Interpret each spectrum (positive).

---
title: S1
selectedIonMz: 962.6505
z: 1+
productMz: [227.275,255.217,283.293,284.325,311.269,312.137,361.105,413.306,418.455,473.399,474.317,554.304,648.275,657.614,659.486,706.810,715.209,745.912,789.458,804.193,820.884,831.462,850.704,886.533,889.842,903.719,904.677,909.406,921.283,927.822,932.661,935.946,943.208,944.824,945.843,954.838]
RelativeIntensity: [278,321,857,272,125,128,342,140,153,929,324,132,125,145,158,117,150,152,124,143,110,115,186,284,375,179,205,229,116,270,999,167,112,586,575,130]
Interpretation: Ion formula probably C58H94NO6P2+. Another ion of the same compound would help confirm this. Eluted at 38.2 min.

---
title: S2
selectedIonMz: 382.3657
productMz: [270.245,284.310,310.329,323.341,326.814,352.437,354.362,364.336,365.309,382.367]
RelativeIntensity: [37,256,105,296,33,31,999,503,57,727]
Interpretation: The ion is C24H48NO2+. This scan alone may not settle the call. Eluted at 38.5 min.

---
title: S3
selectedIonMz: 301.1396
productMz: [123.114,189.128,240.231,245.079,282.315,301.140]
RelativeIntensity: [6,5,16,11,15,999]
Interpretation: Ion formula probably C16H22NaO4+. Eluted at 38.7 min.

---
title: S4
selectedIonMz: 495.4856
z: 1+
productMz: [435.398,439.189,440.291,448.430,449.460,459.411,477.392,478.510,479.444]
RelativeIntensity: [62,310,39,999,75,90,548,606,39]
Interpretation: The ion is C31H63N2O2+. This scan alone may not settle the call. Eluted at 39.4 min.

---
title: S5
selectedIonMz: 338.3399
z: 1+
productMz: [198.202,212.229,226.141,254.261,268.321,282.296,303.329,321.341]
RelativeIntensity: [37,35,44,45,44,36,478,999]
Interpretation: The ion is C22H44NO+. This scan alone may not settle the call. Eluted at 39.1 min.

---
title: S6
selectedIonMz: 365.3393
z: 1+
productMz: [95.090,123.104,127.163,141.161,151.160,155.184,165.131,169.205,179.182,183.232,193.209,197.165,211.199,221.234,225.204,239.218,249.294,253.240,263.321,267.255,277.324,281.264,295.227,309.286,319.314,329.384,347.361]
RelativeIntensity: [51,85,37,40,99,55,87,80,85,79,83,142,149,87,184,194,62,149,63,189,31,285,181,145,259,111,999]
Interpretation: The ion is C24H45O2+. This scan alone may not settle the call. Much of the strong signal is not assigned to this ion. Eluted at 38.2 min.

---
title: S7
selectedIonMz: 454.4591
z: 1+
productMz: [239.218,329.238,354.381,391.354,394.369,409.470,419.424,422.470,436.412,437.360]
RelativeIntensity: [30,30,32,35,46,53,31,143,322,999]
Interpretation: Ion formula probably C29H60NO2+. Much of the strong signal is not assigned to this ion. Eluted at 39.2 min.

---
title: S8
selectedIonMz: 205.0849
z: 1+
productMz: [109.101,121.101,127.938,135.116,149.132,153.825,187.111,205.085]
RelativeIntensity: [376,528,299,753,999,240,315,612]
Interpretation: Small ions: 121.101 C9H13+, 109.101 C8H13+. No confident formula. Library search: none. Eluted at 39.1 min.

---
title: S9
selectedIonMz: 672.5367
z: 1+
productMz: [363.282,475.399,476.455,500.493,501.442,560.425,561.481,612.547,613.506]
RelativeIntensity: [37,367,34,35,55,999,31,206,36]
annotation: [null,"C27H55O6+",null,null,null,null,null,null,null]
Interpretation: Ion formula probably C38H74NO8+. Eluted at 38.0 min.

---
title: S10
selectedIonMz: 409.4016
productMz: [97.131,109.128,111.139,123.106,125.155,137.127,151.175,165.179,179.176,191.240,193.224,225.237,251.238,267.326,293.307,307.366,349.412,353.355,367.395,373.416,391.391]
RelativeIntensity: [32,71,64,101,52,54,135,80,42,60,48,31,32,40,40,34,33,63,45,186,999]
annotation: [null,null,null,null,null,null,null,null,null,null,null,null,null,null,null,null,null,null,null,null,"C27H51O+ loss of H2O"]
Interpretation: Ion formula probably C27H53O2+. Eluted at 38.7 min.

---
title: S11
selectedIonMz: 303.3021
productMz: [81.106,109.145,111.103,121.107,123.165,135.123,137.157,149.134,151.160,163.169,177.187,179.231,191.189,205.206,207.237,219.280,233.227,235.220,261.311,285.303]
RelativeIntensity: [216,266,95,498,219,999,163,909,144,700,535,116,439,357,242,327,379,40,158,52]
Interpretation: Ion formula probably C22H39+. This scan alone may not settle the call. Much of the strong signal is not assigned to this ion. Eluted at 38.9 min.

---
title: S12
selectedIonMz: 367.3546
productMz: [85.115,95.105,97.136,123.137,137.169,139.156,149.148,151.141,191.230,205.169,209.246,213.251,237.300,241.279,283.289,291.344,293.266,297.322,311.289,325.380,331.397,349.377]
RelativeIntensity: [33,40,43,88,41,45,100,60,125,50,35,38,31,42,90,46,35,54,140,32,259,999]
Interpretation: The ion is C24H47O2+. This scan alone may not settle the call. Much of the strong signal is not assigned to this ion. Eluted at 38.1 min.

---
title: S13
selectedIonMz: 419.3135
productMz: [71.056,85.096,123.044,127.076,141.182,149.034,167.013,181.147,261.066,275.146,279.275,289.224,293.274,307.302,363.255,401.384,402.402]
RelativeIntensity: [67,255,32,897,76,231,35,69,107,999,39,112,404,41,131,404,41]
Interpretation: Ion formula probably C26H43O4+. Much of the strong signal is not assigned to this ion. Eluted at 39.1 min.

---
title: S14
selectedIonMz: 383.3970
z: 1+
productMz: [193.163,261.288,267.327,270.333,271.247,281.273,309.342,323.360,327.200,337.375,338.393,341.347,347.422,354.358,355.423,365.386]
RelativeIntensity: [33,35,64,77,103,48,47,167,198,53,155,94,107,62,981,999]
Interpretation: Ion formula probably C24H51N2O+. Eluted at 38.4 min.

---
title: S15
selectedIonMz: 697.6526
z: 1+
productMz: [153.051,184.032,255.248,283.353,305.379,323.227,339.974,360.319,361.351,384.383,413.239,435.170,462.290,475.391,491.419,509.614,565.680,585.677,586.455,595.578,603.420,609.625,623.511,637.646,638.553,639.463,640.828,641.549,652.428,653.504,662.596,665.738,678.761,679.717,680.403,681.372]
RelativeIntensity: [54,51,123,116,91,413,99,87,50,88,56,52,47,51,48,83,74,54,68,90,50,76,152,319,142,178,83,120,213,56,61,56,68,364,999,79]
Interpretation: The ion is C44H86N2NaO2+. Another ion of the same compound would help confirm this. Much of the strong signal is not assigned to this ion. Eluted at 38.9 min.

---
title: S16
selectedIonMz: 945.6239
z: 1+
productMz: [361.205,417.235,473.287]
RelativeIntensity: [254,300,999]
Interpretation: Ion formula probably C58H91O6P2+. Another ion of the same compound would help confirm this. Eluted at 38.3 min.

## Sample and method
Organism: Homo sapiens
Instrument: LTQ Orbitrap Velos
Treatment: mock infection
Method: lipidomics, positive mode, HSS T3 column, LTQ Orbitrap Velos
Material: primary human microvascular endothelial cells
Extract: MPLEx chloroform phase (lipids)
Time: 48 h
Dataset: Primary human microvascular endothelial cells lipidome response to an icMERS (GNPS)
Keywords: omics, lipidomics, MERS-CoV
MassIVE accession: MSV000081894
